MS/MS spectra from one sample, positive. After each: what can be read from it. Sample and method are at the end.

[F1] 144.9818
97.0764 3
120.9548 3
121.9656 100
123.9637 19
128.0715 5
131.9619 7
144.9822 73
Reads as inorganic or metal-containing ion. Observed at 12.4 min.

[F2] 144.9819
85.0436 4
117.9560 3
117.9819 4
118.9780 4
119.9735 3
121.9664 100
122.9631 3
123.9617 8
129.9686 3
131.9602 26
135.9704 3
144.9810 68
Reads as inorganic or metal-containing ion. Observed at 12.5 min.

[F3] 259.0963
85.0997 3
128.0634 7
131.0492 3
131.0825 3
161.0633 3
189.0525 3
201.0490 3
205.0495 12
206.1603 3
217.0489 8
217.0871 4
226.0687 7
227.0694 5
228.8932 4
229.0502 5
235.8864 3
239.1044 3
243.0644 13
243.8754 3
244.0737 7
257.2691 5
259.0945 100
Mass differences fit CH4O to 227.0694, C3H6 to 217.0489. Ranked ion formulas (unconfirmed): C15H15O4+ (28% of fragment height). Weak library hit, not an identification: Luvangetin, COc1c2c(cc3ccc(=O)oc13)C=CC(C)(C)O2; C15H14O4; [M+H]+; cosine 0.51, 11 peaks. Observed at 12.6 min.

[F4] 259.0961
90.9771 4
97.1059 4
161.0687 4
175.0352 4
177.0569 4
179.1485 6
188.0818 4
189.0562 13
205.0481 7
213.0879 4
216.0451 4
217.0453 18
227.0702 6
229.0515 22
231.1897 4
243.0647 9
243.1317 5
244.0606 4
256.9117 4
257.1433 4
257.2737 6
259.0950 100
Composition C15H15O4+; not identified further. Observed at 12.6 min.

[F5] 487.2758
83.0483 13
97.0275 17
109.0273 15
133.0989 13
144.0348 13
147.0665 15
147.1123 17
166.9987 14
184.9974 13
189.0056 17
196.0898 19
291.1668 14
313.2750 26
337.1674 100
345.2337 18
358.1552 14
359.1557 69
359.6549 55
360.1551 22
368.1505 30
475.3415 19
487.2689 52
Small ions: 147.1123 C6H15N2O2+, 147.0665 C7H7N4+. Observed at 12.6 min.

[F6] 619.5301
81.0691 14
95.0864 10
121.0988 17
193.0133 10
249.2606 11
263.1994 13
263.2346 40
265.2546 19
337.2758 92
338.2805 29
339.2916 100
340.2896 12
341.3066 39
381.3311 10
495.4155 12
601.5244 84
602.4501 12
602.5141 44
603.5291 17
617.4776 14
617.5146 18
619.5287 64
Best ion formula, uncertain: C39H71O5+. Observed at 12.8 min.

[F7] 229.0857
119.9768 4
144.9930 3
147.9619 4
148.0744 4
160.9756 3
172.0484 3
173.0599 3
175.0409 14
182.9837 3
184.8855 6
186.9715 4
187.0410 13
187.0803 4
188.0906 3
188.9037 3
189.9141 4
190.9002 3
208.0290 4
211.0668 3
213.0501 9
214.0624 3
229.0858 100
Best ion formula, uncertain: C14H13O3+. Observed at 12.8 min.

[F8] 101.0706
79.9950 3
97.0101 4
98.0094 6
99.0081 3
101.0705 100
Best ion formula, uncertain: C4H9N2O+. Observed at 12.8 min.

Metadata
Species: Citrus sinensis
Mass spectrometer: maXis 4G
Preparation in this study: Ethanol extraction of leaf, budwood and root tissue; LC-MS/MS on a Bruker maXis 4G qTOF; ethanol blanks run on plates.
Run details: material: Budwood; genotype: rootstock Sour Orange; setting: orchard grove; strain: Parson Brown scion; health: Non-Survivor; disease rating: 1; extract: ethanol
Data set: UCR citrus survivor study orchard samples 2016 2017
